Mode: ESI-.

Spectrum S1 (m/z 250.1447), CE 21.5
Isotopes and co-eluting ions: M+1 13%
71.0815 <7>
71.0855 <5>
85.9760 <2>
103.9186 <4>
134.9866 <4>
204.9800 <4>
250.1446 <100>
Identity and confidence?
Reads as inorganic or metal-containing ion. A better scan would help confirm this. (p = 0.78). tR 24.7 min.

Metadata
Species: Solanum lycopersicum
Instrument: Thermo Q Exactive Plus Orbitrap
Sample: method: C30 reversed phase, negative mode; strain: Moneymaker; treatment: control (no waterlogging); material: roots; extract: isopropanol/chloroform/methanol lipid extraction
Data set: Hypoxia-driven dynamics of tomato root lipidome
